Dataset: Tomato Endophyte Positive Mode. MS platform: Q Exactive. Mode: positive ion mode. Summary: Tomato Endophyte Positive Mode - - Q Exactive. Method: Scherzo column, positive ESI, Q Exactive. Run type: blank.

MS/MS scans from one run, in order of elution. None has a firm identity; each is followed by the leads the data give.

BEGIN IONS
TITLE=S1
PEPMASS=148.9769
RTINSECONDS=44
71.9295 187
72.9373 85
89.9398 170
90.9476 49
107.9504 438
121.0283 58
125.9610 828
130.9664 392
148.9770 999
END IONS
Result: Likely iron adduct ion: FeC2H7NO3+.

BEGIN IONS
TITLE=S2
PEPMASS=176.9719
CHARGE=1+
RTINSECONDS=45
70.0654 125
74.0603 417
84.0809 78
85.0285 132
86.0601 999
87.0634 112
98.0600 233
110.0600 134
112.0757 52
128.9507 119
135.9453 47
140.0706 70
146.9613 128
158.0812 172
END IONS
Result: Likely iron adduct ion: FeC4H6N2ONa+. This scan alone may not settle the call.

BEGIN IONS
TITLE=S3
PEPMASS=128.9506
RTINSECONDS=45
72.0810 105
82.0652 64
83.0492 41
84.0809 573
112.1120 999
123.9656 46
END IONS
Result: No annotation.

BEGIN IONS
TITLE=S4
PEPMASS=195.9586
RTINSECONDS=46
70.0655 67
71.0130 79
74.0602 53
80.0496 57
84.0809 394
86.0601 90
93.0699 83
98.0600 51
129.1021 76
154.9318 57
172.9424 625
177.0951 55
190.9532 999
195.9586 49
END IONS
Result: Unassigned.

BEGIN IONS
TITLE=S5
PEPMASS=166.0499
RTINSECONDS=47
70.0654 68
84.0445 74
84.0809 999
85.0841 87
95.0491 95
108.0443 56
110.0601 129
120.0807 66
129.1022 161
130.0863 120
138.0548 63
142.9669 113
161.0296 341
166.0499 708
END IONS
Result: Best ion formula, uncertain: C8H8NO3+. Some main peaks are unassigned, so the spectrum may be mixed.

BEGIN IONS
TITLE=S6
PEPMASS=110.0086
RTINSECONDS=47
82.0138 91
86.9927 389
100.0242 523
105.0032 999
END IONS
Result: Likely magnesium adduct ion: MgC3H4NO2+.

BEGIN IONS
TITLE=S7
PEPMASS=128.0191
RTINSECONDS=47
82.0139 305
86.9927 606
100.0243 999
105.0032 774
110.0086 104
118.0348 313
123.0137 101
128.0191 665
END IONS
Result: Likely magnesium adduct ion: MgC3H6NO3+.

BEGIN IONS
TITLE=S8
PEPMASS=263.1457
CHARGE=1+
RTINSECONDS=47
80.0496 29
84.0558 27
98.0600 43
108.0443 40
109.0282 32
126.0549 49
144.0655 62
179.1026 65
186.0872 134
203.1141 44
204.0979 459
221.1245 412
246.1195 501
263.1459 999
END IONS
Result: Tentatively Streptidine, NC(N)=NC1C(O)C(O)C(O)C(N=C(N)N)C1O (C8H18N6O4, [M+H]+).
Annotated peaks: m/z 80.0496 C5H6N+ | m/z 84.0558 C3H6N3+ | m/z 98.0600 C5H8NO+ | m/z 179.1026 C6H15N2O4+ | m/z 186.0872 C7H12N3O3+ | m/z 203.1141 C7H15N4O3+ | m/z 204.0979 C7H14N3O4+ | m/z 221.1245 C7H17N4O4+ | m/z 246.1195 C8H16N5O4+ | m/z 263.1459 C8H19N6O4+ (precursor)
Ranked candidates for C8H18N6O4 [M+H]+: Streptidine, NC(N)=NC1C(O)C(O)C(O)C(N=C(N)N)C1O (0.54) | NN=CNC1C(O)C(O)C(O)C(N=C(N)N)C1O (0.05) | something else (0.41)

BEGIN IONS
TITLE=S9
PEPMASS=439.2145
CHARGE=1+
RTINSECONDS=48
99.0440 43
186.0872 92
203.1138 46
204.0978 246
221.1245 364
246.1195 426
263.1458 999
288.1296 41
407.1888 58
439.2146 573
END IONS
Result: C15H31N6O9+; most likely C15H30N6O9 as [M+H]+. No structure assigned.
Annotated peaks: m/z 99.0440 C5H7O2+ | m/z 186.0872 C7H12N3O3+ | m/z 203.1138 C7H15N4O3+ | m/z 204.0978 C7H14N3O4+ | m/z 221.1245 C7H17N4O4+ | m/z 246.1195 C8H16N5O4+ | m/z 263.1458 C8H19N6O4+ | m/z 407.1888 C14H27N6O8+ | m/z 439.2146 C15H31N6O9+ (precursor)

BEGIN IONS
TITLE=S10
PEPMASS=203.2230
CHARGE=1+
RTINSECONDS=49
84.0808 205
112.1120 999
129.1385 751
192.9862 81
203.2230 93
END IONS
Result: Best structure, with high confidence: Spermine, NCCCNCCCCNCCCN (C10H26N4, [M+H]+). Some main peaks are unassigned, so the spectrum may be mixed.

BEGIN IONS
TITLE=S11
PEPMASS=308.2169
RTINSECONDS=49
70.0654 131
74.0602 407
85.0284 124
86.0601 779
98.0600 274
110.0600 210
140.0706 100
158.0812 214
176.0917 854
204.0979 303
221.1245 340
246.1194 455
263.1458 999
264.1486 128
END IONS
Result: By mass alone: 98.0600 C5H8NO+, 86.0601 C4H8NO+, 85.0284 C4H5O2+, 74.0602 C3H8NO+, 70.0654 C4H8N+.

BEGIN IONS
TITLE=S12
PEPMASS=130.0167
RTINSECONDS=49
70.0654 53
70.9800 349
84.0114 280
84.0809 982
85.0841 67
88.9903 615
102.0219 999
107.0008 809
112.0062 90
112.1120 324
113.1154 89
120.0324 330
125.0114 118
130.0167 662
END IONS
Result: Neutral losses: CO to 102.0219, CH2O2 to 84.0114.

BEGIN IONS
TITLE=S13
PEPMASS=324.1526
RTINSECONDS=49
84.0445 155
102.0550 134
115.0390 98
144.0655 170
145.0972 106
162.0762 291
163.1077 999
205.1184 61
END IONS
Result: By mass alone: 163.1077 C6H15N2O3+, 162.0762 C6H12NO4+, 145.0972 C6H13N2O2+, 144.0655 C6H10NO3+, 115.0390 C5H7O3+, 102.0550 C4H8NO2+, 84.0445 C4H6NO+.

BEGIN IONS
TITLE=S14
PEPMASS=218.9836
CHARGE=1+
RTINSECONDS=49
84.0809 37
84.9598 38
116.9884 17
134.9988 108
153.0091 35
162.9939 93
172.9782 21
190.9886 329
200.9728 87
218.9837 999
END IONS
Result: Likely calcium adduct ion: CaC8H5NO4+. This scan alone may not settle the call.

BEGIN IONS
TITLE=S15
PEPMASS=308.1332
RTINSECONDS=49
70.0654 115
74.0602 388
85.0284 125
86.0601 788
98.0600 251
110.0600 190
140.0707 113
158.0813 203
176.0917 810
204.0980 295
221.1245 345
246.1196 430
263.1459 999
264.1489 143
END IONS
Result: Best ion formula, uncertain: C12H22NO8+. This spectrum alone may not be enough to confirm it.
Annotated peaks: m/z 70.0654 C4H8N+ | m/z 74.0602 C3H8NO+ | m/z 85.0284 C4H5O2+ | m/z 86.0601 C4H8NO+ | m/z 98.0600 C5H8NO+ | m/z 110.0600 C6H8NO+ | m/z 140.0707 C7H10NO2+ | m/z 158.0813 C7H12NO3+ | m/z 176.0917 C7H14NO4+

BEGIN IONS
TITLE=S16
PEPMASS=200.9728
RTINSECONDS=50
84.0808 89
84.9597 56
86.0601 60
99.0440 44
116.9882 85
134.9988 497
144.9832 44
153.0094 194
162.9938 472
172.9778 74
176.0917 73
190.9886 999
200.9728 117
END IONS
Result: Likely calcium adduct ion: CaC8H3NO3+.

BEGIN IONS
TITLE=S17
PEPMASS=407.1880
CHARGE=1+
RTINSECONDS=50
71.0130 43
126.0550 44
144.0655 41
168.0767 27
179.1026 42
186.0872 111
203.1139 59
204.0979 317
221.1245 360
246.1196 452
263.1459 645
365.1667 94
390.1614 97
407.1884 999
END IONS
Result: Best ion formula, uncertain: C14H27N6O8+.
Annotated peaks: m/z 71.0130 C3H3O2+ | m/z 126.0550 C6H8NO2+ | m/z 144.0655 C6H10NO3+ | m/z 168.0767 C7H10N3O2+ | m/z 179.1026 C6H15N2O4+ | m/z 186.0872 C7H12N3O3+ | m/z 203.1139 C7H15N4O3+ | m/z 204.0979 C7H14N3O4+ | m/z 221.1245 C7H17N4O4+ | m/z 246.1196 C8H16N5O4+ | m/z 263.1459 C8H19N6O4+ | m/z 365.1667 C13H25N4O8+ | m/z 390.1614 C14H24N5O8+ | m/z 407.1884 C14H27N6O8+ (precursor)

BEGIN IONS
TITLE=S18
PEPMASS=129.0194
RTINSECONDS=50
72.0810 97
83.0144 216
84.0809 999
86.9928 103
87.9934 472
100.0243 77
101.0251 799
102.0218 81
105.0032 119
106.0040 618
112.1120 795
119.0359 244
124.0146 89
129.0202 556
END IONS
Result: Neutral losses: CO to 101.0251, CH2O2 to 83.0144.

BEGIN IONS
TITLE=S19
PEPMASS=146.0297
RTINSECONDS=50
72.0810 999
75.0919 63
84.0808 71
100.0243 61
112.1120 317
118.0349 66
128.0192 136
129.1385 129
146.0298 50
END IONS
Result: Likely magnesium adduct ion: MgC3H8NO4+. This scan alone may not settle the call.

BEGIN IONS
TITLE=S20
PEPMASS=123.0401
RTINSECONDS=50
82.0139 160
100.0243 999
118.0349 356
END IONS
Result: Likely magnesium adduct ion: MgC4H7N2O+.

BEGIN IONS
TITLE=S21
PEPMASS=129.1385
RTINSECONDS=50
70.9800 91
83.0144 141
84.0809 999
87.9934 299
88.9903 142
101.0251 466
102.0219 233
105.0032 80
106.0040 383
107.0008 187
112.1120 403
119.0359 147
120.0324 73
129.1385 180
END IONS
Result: Ion formula C7H17N2+; adduct and structure open. May be an in-source fragment. Some main peaks are unassigned, so the spectrum may be mixed.

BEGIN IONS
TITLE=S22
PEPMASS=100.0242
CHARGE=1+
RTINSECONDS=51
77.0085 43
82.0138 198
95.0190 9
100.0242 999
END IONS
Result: Likely magnesium adduct ion: MgC2H6NO2+.

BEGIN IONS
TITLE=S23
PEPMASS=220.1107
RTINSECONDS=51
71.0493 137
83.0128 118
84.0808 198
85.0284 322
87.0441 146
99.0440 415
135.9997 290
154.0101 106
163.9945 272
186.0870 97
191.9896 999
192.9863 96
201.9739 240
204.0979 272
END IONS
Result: By mass alone: 99.0440 C5H7O2+, 87.0441 C4H7O2+, 85.0284 C4H5O2+, 84.0808 C5H10N+, 71.0493 C4H7O+.

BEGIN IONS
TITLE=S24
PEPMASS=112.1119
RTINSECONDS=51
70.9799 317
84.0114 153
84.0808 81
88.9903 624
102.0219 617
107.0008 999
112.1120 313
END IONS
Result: Ion formula C7H14N+; adduct and structure open. This scan alone may not settle the call. Some main peaks are unassigned, so the spectrum may be mixed.

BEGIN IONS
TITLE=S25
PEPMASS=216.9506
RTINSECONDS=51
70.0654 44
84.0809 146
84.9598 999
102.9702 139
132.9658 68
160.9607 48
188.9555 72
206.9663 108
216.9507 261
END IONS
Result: Reads as inorganic or metal-containing ion.

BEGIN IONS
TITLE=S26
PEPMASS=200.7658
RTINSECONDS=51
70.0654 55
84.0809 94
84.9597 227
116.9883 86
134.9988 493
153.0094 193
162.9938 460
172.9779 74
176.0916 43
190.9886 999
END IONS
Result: Unknown.

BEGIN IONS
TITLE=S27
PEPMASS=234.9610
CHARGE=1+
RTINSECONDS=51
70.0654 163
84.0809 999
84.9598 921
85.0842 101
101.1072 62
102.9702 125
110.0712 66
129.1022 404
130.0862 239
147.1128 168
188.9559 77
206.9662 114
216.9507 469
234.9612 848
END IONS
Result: Reads as inorganic or metal-containing ion. This scan alone may not settle the call.

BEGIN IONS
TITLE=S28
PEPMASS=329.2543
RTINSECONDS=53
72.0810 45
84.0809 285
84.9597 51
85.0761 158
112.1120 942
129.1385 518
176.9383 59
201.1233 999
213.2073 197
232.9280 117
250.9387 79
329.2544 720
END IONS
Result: Best ion formula, uncertain: C16H33N4O3+.
Annotated peaks: m/z 72.0810 C4H10N+ | m/z 84.0809 C5H10N+ | m/z 85.0761 C4H9N2+ | m/z 112.1120 C7H14N+ | m/z 129.1385 C7H17N2+ | m/z 201.1233 C9H17N2O3+ | m/z 213.2073 C11H25N4+ | m/z 329.2544 C16H33N4O3+ (precursor)

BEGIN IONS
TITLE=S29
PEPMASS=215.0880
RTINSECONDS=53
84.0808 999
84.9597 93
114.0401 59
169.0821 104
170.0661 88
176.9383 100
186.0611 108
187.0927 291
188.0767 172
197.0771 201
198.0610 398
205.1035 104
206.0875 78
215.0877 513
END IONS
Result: Neutral losses: NH3 to 198.0610, H2O to 197.0771, HCN to 188.0767, CO to 187.0927.
